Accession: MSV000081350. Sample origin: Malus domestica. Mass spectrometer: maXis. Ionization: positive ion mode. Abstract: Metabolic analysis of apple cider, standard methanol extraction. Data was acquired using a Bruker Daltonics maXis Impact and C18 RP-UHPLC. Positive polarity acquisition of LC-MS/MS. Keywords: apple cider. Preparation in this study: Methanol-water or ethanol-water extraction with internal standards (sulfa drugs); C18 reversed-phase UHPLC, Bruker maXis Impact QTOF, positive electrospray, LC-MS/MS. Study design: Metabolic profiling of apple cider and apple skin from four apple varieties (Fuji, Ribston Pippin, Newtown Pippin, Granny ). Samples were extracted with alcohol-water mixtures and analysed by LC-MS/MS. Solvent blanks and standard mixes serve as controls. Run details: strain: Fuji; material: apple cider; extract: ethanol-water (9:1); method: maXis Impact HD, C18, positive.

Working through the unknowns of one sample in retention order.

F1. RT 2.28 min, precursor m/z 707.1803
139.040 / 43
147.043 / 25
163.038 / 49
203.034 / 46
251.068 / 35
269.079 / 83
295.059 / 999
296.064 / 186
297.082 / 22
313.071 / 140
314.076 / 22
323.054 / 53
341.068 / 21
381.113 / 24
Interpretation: [M+H]+ of C32H34O18; best candidate, uncertain: O=C(OC1CC(O)(C(=O)O)CC(O)C1O)C1=Cc2cc(O)c(O)cc2C(c2ccc(O)c(O)c2)C1C(=O)OC1CC(O)(C(=O)O)CC(O)C1O. Class: Aryltetralin lignans.
Annotated peaks: 163.038 C9H7O3+; 203.034 C11H7O4+; 269.079 C16H13O4+; 295.059 C17H11O5+; 313.071 C17H13O6+; 323.054 C18H11O6+
Structure candidates for C32H34O18 [M+H]+, most likely first: O=C(OC1CC(O)(C(=O)O)CC(O)C1O)C1=Cc2cc(O)c(O)cc2C(c2ccc(O)c(O)c2)C1C(=O)OC1CC(O)(C(=O)O)CC(O)C1O 50%; O=C(C=Cc1cc(O)c2c(c1)C(c1ccc(O)c(O)c1)C(C(=O)OC1CC(O)(C(=O)O)CC(O)C1O)O2)OC1CC(O)(C(=O)O)CC(O)C1O 4%; O=C(C=Cc1ccc(O)c2c1C(C(=O)OC1CC(O)(C(=O)O)CC(O)C1O)C(c1ccc(O)c(O)c1)O2)OC1CC(O)(C(=O)O)CC(O)C1O 4%; O=C(C=Cc1cc(O)c2c(c1)C(C(=O)OC1CC(O)(C(=O)O)CC(O)C1O)C(c1ccc(O)c(O)c1)O2)OC1CC(O)(C(=O)O)CC(O)C1O 3%; none of these 39%

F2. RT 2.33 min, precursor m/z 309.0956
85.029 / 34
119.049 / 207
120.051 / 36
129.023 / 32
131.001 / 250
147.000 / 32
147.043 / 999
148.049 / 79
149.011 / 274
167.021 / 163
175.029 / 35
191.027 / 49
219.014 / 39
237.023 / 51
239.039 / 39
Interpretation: Tentative composition C15H17O7+. Class: Cinnamic acids and derivatives.
Annotated peaks: 119.049 C8H7O+; 147.043 C9H7O2+

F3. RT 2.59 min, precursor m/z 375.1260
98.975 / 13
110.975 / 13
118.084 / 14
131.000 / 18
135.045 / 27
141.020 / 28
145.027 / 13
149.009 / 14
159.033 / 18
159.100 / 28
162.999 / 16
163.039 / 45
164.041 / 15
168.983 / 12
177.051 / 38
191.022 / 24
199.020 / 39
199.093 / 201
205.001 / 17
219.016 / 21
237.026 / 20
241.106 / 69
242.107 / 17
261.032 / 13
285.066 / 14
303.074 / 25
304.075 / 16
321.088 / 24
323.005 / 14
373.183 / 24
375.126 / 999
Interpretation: Ion C14H24NaO10+, likely [M+Na]+ of C14H24O10; structure open.
Annotated peaks: 145.027 C9H5O2+; 159.100 C8H15O3+; 163.039 C9H7O3+; 177.051 C8H10NaO3+; 199.020 C6H8NaO6+; 199.093 C8H16NaO4+; 241.106 C12H17O5+; 375.126 C14H24NaO10+ precursor

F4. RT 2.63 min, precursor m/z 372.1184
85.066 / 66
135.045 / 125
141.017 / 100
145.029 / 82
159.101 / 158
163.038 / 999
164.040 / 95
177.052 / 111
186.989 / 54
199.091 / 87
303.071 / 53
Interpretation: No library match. Candidate ion formulas, none certain: C16H20F2N3O3S+ (94% of fragment height).

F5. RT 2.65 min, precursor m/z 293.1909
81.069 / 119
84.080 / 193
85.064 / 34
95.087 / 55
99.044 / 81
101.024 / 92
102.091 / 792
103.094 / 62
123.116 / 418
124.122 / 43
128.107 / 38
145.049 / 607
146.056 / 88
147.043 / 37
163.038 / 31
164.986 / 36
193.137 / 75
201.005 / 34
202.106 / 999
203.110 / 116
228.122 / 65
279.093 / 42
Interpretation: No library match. No confident formula. Low-mass fragments fit 123.116 C9H15+, 84.080 C5H10N+.

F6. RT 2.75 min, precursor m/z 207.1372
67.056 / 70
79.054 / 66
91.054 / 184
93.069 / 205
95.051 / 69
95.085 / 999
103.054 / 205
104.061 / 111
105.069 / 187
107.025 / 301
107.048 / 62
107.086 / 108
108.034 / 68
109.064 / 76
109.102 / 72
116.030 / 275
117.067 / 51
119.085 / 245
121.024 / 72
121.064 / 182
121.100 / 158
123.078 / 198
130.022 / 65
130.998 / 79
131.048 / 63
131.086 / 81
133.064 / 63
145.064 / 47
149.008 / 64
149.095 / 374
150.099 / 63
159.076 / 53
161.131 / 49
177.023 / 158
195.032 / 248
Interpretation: Ion C13H19O2+, likely [M+H]+ of C13H18O2; structure open.
Annotated peaks: 79.054 C6H7+; 91.054 C7H7+; 93.069 C7H9+; 95.085 C7H11+; 103.054 C8H7+; 104.061 C8H8+•; 105.069 C8H9+; 107.048 C7H7O+; 107.086 C8H11+; 109.064 C7H9O+; 119.085 C9H11+; 121.064 C8H9O+; 121.100 C9H13+; 131.086 C10H11+; 133.064 C9H9O+; 145.064 C10H9O+; 149.095 C10H13O+; 161.131 C12H17+
Structure candidates for C13H18O2 [M+H]+, most likely first: 4-Oxo-b-ionone, CC(=O)C=CC1=C(C)C(=O)CCC1(C)C 6%; 3,5,5-trimethyl-4-[(E)-3-oxobut-1-enyl]cyclohex-3-en-1-one, CC(=O)C=CC1=C(C)CC(=O)CC1(C)C 4%; none of these 90%

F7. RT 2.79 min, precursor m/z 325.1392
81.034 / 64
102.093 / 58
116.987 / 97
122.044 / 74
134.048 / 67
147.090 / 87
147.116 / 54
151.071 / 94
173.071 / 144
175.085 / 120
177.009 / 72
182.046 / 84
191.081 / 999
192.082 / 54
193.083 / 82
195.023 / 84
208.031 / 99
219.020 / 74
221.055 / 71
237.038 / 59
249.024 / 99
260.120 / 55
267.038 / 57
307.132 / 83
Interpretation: Tentative composition C15H21N2O6+.
Annotated peaks: 122.044 C3H8NO4+; 147.116 C11H15+; 151.071 C4H11N2O4+; 173.071 C10H9N2O+; 175.085 C10H11N2O+; 191.081 C10H11N2O2+; 221.055 C10H9N2O4+; 237.038 C11H9O6+
Structure candidates for C15H20N2O6 [M+H]+, most likely first: Quinoxalinedione + 2Methyl +, Cc1cc2[nH]c(=O)c(=O)n(CC(O)C(O)C(O)CO)c2cc1C 30%; Cc1cc2[nH]c(=O)c(=O)n(C(O)C(O)C(O)CCO)c2cc1C (in silico) 8%; none of these 62%

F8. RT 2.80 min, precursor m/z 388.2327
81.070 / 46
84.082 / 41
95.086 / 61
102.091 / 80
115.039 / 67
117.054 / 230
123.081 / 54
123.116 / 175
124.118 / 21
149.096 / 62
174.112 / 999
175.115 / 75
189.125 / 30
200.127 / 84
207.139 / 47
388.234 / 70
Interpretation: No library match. No confident formula. Low-mass fragments fit 149.096 C10H13O+, 123.116 C9H15+, 117.054 C5H9O3+, 115.039 C5H7O3+, 95.086 C7H11+.

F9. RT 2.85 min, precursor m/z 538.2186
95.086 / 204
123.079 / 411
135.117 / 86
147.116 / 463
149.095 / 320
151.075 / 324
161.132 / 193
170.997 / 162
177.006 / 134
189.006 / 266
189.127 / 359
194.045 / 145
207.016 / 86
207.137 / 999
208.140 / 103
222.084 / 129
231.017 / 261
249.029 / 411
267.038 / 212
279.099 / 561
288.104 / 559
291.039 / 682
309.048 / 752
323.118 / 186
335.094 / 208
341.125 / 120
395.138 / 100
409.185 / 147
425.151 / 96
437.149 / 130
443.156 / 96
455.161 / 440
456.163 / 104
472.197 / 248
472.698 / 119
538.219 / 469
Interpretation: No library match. No confident formula. Low-mass fragments fit 161.132 C12H17+, 147.116 C11H15+, 135.117 C10H15+, 95.086 C7H11+.

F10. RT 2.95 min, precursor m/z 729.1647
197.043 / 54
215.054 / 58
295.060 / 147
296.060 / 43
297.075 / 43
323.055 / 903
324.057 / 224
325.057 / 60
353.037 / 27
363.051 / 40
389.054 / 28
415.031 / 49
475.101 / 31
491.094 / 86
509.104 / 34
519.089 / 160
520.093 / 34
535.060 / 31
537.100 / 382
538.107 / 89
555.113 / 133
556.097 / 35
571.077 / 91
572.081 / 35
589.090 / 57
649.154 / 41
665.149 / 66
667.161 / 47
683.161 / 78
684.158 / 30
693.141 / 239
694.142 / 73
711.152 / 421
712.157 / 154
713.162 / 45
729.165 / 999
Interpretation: Tentative composition C32H34NaO18+.
Annotated peaks: 197.043 C9H9O5+; 215.054 C9H11O6+; 295.060 C17H11O5+; 297.075 C17H13O5+; 323.055 C18H11O6+; 415.031 C10H16NaO16+; 519.089 C25H20NaO11+; 649.154 C31H30NaO14+; 665.149 C31H30NaO15+; 667.161 C31H32NaO15+; 711.152 C32H32NaO17+; 729.165 C32H34NaO18+ precursor
Structure candidates for C32H34O18 [M+Na]+, most likely first: O=C(OC1CC(O)(C(=O)O)CC(O)C1O)C1=Cc2cc(O)c(O)cc2C(c2ccc(O)c(O)c2)C1C(=O)OC1CC(O)(C(=O)O)CC(O)C1O 14%; O=C(C=Cc1cc(O)c2c(c1)C(C(=O)OC1CC(O)(C(=O)O)CC(O)C1O)C(c1ccc(O)c(O)c1)O2)OC1CC(O)(C(=O)O)CC(O)C1O 7%; O=C(C=Cc1cc(O)c2c(c1)C(c1ccc(O)c(O)c1)C(C(=O)OC1CC(O)(C(=O)O)CC(O)C1O)O2)OC1CC(O)(C(=O)O)CC(O)C1O 5%; O=C(C=Cc1cc(O)c(O)c(-c2cc(C=CC(=O)OC3CC(O)(C(=O)O)CC(O)C3O)cc(O)c2O)c1)OC1CC(O)(C(=O)O)CC(O)C1O 4%; O=C(C=Cc1ccc(O)c2c1C(C(=O)OC1CC(O)(C(=O)O)CC(O)C1O)C(c1ccc(O)c(O)c1)O2)OC1CC(O)(C(=O)O)CC(O)C1O 3%; none of these 67%

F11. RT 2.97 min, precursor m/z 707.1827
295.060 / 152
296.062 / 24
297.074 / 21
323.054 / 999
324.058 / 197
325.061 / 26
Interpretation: Tentative composition C32H35O18+.
Annotated peaks: 295.060 C17H11O5+; 323.054 C18H11O6+

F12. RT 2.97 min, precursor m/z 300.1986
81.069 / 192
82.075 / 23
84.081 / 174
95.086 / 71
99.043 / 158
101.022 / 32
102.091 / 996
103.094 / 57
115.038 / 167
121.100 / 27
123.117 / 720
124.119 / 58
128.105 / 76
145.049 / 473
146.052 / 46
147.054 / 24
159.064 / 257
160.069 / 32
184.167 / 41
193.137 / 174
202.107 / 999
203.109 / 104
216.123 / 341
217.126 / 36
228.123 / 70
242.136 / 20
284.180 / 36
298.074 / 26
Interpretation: Reads as magnesium adduct ion (MgC12H31NO4Na+).

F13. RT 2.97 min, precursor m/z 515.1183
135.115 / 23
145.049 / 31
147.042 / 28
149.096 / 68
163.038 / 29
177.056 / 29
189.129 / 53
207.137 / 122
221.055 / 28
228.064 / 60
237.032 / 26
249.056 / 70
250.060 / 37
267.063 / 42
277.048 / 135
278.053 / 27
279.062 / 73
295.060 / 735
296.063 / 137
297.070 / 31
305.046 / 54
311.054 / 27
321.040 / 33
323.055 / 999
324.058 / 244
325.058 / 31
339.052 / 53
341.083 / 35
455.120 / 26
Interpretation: Ion C25H23O12+, likely [M+H]+ of C25H22O12; structure open.
Annotated peaks: 149.096 C10H13O+; 267.063 C16H11O4+; 277.048 C17H9O4+; 279.062 C17H11O4+; 295.060 C17H11O5+; 323.055 C18H11O6+

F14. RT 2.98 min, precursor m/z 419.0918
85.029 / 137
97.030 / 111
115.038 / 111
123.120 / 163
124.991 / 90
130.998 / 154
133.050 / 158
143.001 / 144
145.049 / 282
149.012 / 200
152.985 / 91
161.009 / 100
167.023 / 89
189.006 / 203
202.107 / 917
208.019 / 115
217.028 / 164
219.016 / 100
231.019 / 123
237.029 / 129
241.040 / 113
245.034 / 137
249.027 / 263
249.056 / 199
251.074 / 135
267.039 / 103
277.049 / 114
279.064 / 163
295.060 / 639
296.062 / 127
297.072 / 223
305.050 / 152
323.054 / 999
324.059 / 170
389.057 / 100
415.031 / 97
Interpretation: Likely metal adduct ion.

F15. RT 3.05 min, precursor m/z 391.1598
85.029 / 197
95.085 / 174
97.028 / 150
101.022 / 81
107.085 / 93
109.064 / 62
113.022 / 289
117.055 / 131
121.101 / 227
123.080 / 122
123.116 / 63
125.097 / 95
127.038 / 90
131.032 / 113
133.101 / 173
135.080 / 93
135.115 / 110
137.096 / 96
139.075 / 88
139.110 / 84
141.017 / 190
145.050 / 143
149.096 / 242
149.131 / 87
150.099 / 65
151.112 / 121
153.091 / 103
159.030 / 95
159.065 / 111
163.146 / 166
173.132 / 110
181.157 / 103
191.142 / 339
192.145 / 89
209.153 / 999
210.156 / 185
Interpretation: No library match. Candidate ion formulas, none certain: C17H27O10+ (87% of fragment height); C18H23N4O6+ (90% of fragment height). Top candidate: [M+H]+ of C17H26O10. Assuming C17H27O10+: main product ions: 209.153 C13H21O2+, 191.142 C13H19O+, 173.132 C13H17+, 159.065 C7H11O4+, 153.091 C9H13O2+, 151.112 C10H15O+, 149.131 C11H17+, 149.096 C10H13O+, 145.050 C6H9O4+, 141.017 C6H5O4+, 139.075 C8H11O2+, 137.096 C9H13O+, 135.115 C10H15+, 135.080 C9H11O+, 133.101 C10H13+, 127.038 C6H7O3+, 123.116 C9H15+, 123.080 C8H11O+, 121.101 C9H13+, 117.055 C5H9O3+, 113.022 C5H5O3+, 109.064 C7H9O+, 107.085 C8H11+, 101.022 C4H5O3+, 97.028 C5H5O2+, 95.085 C7H11+, 85.029 C4H5O2+.

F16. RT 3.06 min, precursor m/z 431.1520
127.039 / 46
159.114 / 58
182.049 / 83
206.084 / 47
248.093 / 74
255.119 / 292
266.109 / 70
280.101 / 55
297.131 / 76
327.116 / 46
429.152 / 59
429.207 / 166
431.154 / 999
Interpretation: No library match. No confident formula. Neutral losses: C6H8O6 to 255.119. Low-mass fragments fit 127.039 C6H7O3+.
